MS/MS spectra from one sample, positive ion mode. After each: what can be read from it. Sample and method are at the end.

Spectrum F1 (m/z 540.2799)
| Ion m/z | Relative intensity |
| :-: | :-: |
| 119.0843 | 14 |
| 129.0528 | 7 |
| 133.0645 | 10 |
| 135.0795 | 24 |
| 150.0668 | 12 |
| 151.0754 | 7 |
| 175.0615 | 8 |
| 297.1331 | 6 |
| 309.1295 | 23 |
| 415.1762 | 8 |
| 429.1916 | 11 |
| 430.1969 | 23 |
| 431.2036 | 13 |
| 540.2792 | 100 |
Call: Formula: undetermined. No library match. Observed at 38 s.

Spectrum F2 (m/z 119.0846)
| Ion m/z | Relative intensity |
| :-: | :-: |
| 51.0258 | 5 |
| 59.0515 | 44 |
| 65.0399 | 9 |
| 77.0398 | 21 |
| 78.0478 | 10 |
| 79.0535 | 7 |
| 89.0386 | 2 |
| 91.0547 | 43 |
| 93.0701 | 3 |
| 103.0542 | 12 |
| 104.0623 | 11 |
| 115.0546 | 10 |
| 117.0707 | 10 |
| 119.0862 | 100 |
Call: Small ions: 117.0707 C9H9+, 103.0542 C8H7+, 93.0701 C7H9+, 91.0547 C7H7+, 89.0386 C7H5+, 79.0535 C6H7+. Often a marker: 91.0547 (benzyl or tropylium); isomers are possible. Formula: undetermined. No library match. Observed at 38 s.

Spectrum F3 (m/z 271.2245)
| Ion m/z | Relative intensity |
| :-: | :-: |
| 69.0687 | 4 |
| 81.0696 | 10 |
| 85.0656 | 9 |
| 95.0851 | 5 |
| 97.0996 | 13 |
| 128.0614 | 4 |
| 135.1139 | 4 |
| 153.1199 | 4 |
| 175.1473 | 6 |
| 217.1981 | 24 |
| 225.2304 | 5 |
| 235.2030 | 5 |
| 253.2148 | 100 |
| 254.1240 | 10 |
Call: Precursor loses H2O to 253.2148. Small ions: 81.0696 C6H9+. Formula: undetermined. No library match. Observed at 39 s.

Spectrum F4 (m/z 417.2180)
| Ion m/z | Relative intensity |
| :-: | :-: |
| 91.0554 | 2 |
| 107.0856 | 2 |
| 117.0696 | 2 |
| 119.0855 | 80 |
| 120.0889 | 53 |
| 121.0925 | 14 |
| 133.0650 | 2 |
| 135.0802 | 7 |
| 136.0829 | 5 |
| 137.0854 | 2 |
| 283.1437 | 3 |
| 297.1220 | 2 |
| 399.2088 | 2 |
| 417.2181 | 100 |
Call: Ranked ion formulas (unconfirmed): C26H29N2O3+ (score 0.67, explains 75%); C18H33N4O5S+ (score 0.17, explains 84%). If right, neutral C26H28N2O3, [M+H]+. Under C26H29N2O3+: fragment formulas: 135.0802 C9H11O+, 119.0855 C9H11+. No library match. Observed at 39 s.

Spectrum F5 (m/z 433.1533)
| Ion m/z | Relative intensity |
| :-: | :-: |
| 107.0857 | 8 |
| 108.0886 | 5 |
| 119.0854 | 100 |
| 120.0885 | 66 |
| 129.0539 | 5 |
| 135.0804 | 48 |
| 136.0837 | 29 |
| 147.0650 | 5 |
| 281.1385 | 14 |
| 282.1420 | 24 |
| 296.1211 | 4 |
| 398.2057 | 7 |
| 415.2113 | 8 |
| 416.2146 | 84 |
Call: Small ions: 119.0854 C9H11+, 107.0857 C8H11+. Formula: undetermined. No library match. Observed at 41 s.

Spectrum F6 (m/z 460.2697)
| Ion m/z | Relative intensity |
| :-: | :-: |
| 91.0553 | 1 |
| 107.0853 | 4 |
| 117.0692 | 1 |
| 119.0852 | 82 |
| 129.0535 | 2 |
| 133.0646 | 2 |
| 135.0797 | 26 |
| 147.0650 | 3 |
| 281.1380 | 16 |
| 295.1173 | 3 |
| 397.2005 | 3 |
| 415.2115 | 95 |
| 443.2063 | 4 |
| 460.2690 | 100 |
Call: Tentative composition C26H38NO6+. Confidence 0.59. Observed at 41 s.
Fragment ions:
  107.0853 C8H11+
  119.0852 C9H11+
  135.0797 C9H11O+
  281.1380 C15H21O5+
  415.2115 C24H31O6+
  460.2690 C26H38NO6+ (precursor)

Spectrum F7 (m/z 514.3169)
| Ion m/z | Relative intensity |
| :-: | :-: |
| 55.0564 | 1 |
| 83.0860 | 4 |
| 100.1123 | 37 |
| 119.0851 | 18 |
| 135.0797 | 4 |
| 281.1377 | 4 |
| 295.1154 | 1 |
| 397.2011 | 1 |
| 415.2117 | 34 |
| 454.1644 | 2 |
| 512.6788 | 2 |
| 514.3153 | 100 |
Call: Ranked ion formulas (unconfirmed): C30H44NO6+ (score 0.62, explains 83%). Under C30H44NO6+: fragments: 415.2117 C24H31O6+, 281.1377 C15H21O5+, 135.0797 C9H11O+, 119.0851 C9H11+, 100.1123 C6H14N+, 83.0860 C6H11+. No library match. Observed at 42 s.

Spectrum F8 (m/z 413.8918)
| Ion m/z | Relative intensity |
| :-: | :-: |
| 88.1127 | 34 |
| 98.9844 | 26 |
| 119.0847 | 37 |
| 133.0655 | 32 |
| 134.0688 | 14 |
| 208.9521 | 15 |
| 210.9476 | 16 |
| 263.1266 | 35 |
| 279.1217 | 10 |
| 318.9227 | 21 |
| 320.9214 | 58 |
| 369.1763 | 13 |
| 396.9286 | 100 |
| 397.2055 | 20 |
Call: Small ions: 88.1127 C5H14N+. Formula: undetermined. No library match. Observed at 44 s.

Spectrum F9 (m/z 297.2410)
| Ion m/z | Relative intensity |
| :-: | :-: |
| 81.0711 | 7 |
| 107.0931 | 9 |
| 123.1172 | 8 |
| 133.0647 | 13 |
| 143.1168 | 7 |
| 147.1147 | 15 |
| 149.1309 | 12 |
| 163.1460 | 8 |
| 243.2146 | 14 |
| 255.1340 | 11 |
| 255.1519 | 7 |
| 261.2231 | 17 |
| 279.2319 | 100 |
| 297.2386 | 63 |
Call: Small ions: 123.1172 C9H15+. Formula: undetermined. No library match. Observed at 46 s.

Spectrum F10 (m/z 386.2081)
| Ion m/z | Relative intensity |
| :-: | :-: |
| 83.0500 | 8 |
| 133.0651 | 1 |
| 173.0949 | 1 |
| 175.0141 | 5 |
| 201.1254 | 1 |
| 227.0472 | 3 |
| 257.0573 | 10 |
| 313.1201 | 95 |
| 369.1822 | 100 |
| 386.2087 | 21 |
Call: Tentative composition C19H33NO5P+. Confidence 0.57. Observed at 46 s.
Fragment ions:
  83.0500 C5H7O+
  257.0573 C11H14O5P+
  313.1201 C15H22O5P+
  369.1822 C19H30O5P+
  386.2087 C19H33NO5P+ (precursor)

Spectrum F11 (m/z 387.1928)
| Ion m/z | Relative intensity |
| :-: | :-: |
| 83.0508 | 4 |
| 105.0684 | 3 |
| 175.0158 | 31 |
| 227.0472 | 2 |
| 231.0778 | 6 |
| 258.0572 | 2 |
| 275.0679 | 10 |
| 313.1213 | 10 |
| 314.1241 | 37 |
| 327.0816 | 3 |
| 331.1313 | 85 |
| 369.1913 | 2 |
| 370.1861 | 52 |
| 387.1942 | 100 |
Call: Tentative composition C21H27N2O5+. A better scan would help confirm this. Observed at 47 s.

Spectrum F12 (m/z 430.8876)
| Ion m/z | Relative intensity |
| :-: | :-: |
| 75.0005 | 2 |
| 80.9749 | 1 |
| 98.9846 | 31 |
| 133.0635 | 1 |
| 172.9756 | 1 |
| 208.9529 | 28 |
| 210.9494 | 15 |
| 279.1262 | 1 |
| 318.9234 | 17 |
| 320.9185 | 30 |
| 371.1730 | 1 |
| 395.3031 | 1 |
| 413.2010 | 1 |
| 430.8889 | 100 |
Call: Reads as inorganic or metal-containing ion. Confidence 0.80. Observed at 47 s.

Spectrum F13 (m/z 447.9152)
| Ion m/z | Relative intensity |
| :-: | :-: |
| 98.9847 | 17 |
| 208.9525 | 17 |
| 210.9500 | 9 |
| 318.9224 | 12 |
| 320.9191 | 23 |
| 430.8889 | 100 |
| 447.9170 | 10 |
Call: Reads as inorganic or metal-containing ion. Confidence 0.80. Observed at 48 s.

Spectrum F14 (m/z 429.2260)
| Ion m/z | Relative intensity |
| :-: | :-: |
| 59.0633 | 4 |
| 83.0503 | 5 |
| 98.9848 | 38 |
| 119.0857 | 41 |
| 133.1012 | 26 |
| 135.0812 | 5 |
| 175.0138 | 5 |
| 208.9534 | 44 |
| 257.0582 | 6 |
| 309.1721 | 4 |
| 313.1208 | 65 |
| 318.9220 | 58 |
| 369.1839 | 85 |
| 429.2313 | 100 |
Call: Small ions: 135.0812 C9H11O+, 133.1012 C10H13+, 119.0857 C9H11+. Formula: undetermined. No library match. Observed at 49 s.

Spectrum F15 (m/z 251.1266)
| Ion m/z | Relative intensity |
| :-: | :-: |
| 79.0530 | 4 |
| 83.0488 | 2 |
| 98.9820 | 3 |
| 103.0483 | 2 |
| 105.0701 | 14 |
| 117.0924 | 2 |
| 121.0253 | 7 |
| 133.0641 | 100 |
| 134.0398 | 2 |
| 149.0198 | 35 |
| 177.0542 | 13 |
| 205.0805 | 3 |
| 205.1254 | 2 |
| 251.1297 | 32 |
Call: Small ions: 105.0701 C8H9+. Formula: undetermined. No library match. Observed at 51 s.

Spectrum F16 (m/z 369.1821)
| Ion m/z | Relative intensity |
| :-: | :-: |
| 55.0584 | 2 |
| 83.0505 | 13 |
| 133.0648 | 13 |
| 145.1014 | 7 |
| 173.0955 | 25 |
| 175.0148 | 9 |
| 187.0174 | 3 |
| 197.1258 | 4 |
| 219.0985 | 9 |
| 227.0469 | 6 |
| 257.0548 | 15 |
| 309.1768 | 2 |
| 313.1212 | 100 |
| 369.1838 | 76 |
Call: Tentative composition C21H25N2O4+. A better scan would help confirm this. Observed at 51 s.

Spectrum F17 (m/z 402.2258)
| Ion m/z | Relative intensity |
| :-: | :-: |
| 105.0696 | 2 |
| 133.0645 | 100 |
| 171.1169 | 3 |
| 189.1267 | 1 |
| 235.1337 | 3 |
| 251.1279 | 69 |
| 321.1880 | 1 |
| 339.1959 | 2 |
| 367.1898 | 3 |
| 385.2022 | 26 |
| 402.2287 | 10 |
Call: Tentative composition C23H32NO5+. Confidence 0.67. Observed at 52 s.
Fragment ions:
  133.0645 C9H9O+
  251.1279 C14H19O4+
  385.2022 C23H29O5+
  402.2287 C23H32NO5+ (precursor)

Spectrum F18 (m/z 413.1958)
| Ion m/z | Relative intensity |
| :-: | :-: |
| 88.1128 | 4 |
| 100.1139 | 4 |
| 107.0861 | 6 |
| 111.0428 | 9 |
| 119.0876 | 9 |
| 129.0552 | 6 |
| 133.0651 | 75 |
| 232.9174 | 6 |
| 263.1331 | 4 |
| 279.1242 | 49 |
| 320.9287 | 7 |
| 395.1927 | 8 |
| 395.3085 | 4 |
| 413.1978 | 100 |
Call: Small ions: 129.0552 C6H9O3+, 107.0861 C8H11+, 88.1128 C5H14N+. Formula: undetermined. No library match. Observed at 52 s.

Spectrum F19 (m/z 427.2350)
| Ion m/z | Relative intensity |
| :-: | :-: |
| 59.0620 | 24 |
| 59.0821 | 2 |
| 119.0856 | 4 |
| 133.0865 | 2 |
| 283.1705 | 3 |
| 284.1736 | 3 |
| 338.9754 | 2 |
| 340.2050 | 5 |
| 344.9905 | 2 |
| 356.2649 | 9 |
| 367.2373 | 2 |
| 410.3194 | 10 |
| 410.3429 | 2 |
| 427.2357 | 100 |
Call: Small ions: 133.0865 C6H13O3+, 119.0856 C9H11+. Formula: undetermined. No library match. Observed at 52 s.

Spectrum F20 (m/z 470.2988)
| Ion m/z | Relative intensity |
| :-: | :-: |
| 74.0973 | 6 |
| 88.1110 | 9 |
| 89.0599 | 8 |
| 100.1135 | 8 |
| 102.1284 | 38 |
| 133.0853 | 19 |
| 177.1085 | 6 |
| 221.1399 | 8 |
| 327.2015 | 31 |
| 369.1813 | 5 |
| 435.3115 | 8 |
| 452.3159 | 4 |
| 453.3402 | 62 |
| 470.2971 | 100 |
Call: Tentative composition C22H40N5O6+. The call may need more than this one scan. Confidence 0.51. Observed at 52 s.
Fragment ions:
  74.0973 C4H12N+
  102.1284 C6H16N+
  327.2015 C15H27N4O4+
  470.2971 C22H40N5O6+ (precursor)

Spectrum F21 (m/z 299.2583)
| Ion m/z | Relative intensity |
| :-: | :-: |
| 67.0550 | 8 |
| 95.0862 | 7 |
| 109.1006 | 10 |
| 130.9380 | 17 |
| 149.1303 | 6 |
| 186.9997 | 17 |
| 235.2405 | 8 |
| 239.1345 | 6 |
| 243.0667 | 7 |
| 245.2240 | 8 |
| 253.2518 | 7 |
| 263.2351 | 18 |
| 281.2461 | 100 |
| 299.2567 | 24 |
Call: Likely formula C18H34O3 ([M+H]+, ion C18H35O3+). A better scan would help confirm this. Confidence 0.77. Observed at 54 s.
Structure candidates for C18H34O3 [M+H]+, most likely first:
  10-Oxooctadecanoic acid, CCCCCCCCC(=O)CCCCCCCCC(=O)O 0.12
  12-Oxooctadecanoic acid, CCCCCCC(=O)CCCCCCCCCCC(=O)O 0.06
  4-Oxooctadecanoic acid, CCCCCCCCCCCCCCC(=O)CCC(=O)O 0.03
  none of these 0.79
Fragment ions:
  67.0550 C5H7+
  95.0862 C7H11+
  109.1006 C8H13+
  253.2518 C17H33O+
  281.2461 C18H33O2+
  299.2567 C18H35O3+ (precursor)

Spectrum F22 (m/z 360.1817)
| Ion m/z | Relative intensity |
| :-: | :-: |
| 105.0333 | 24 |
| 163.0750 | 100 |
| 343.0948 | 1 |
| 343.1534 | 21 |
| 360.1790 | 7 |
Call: Tentatively Di(propylene glycol) dibenzoate, CC(COCC(C)OC(=O)c1ccccc1)OC(=O)c1ccccc1 or a related isomer (C20H22O5, [M+NH4]+). Confidence 0.58. Observed at 54 s.
Structure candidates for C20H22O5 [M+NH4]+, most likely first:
  Di(propylene glycol) dibenzoate, CC(COCC(C)OC(=O)c1ccccc1)OC(=O)c1ccccc1 0.40
  3-(3-benzoyloxypropoxy)propyl benzoate, O=C(OCCCOCCCOC(=O)c1ccccc1)c1ccccc1 0.08
  2-(2-benzoyloxypropoxy)propyl benzoate, CC(COC(=O)c1ccccc1)OCC(C)OC(=O)c1ccccc1 0.04
  2-(1-benzoyloxypropan-2-yloxy)propyl benzoate, CC(COC(=O)c1ccccc1)OC(C)COC(=O)c1ccccc1 0.03
  none of these 0.45
Fragment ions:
  105.0333 C7H5O+
  163.0750 C10H11O2+
  343.1534 C20H23O5+
  360.1790 C20H26NO5+ (precursor)

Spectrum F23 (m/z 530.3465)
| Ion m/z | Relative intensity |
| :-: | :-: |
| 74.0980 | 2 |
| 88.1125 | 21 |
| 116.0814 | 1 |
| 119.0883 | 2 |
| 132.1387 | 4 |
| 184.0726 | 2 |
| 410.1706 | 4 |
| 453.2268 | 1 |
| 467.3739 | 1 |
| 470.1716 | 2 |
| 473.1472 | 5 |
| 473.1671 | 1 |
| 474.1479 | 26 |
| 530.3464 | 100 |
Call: Small ions: 132.1387 C7H18NO+, 88.1125 C5H14N+. Formula: undetermined. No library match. Observed at 54 s.

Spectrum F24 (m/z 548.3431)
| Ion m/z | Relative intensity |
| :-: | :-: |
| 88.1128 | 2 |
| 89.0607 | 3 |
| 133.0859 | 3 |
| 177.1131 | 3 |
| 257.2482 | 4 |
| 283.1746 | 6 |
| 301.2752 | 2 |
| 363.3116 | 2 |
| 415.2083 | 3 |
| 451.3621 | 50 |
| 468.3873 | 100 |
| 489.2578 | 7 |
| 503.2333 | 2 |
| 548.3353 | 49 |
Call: Tentative composition C24H54NO10S+. Observed at 55 s.

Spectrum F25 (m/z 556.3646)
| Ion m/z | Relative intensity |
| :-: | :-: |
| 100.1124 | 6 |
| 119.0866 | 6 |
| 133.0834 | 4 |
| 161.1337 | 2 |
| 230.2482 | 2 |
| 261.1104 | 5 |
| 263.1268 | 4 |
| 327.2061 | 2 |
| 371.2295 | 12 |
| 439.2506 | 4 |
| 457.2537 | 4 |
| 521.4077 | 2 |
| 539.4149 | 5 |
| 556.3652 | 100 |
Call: Small ions: 119.0866 C9H11+, 100.1124 C6H14N+. Formula: undetermined. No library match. Observed at 55 s.

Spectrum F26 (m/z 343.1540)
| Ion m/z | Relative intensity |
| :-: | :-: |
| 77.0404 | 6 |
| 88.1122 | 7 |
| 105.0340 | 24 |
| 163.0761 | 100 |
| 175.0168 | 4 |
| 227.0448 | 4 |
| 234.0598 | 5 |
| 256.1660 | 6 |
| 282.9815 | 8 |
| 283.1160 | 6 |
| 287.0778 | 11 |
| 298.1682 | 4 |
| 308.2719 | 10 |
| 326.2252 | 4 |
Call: Tentatively Di(propylene glycol) dibenzoate, CC(COCC(C)OC(=O)c1ccccc1)OC(=O)c1ccccc1 (C20H22O5, [M+H]+). A better scan would help confirm this. Confidence 0.56. Observed at 56 s.
Structure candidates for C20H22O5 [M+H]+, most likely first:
  Di(propylene glycol) dibenzoate, CC(COCC(C)OC(=O)c1ccccc1)OC(=O)c1ccccc1 0.56
  3-(3-benzoyloxypropoxy)propyl benzoate, O=C(OCCCOCCCOC(=O)c1ccccc1)c1ccccc1 0.04
  2-(2-benzoyloxypropoxy)propyl benzoate, CC(COC(=O)c1ccccc1)OCC(C)OC(=O)c1ccccc1 0.03
  none of these 0.37
Fragment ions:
  105.0340 C7H5O+
  163.0761 C10H11O2+

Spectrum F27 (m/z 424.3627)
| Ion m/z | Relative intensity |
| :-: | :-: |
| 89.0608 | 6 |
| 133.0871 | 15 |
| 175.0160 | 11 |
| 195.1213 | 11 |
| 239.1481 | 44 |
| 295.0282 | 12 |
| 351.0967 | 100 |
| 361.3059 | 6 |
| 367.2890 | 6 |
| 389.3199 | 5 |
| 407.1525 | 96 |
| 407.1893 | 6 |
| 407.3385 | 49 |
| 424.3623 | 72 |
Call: Tentative composition C22H50NO6+. Observed at 57 s.

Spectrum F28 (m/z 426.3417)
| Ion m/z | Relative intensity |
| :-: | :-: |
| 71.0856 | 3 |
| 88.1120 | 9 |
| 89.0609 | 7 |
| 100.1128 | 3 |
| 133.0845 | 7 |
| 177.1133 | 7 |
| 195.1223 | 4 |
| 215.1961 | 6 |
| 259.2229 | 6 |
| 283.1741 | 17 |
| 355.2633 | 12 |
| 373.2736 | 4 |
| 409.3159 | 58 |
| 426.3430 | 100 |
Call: Likely formula C21H44O7 ([M+NH4]+, ion C21H48NO7+). Class: Organooxygen compounds. Confidence 0.87. Observed at 57 s.
Structure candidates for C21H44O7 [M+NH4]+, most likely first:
  CCCCCCCCCOCCOCCOCCOCCOCCOCCO 0.45
  none of these 0.55
Fragment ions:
  71.0856 C5H11+
  177.1133 C8H17O4+
  195.1223 C8H19O5+
  283.1741 C12H27O7+
  409.3159 C21H45O7+
  426.3430 C21H48NO7+ (precursor)

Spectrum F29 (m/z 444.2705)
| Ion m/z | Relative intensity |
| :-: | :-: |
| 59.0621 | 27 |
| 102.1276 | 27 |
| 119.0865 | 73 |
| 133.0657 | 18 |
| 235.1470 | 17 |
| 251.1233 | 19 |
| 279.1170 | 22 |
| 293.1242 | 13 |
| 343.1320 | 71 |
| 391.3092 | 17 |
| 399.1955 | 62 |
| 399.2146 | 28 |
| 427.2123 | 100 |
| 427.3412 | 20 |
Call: Small ions: 119.0865 C9H11+, 102.1276 C6H16N+. Formula: undetermined. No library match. Observed at 57 s.

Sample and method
Sample origin: Rattus norvegicus
Study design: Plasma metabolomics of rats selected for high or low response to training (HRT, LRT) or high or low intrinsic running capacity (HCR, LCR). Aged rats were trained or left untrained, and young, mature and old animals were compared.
Material: plasma
Time: 106 week of age
Strain: low responder to training (LRT)
Method: RP LC-QTOF
Sex: Female
Treatment: untrained control
Project: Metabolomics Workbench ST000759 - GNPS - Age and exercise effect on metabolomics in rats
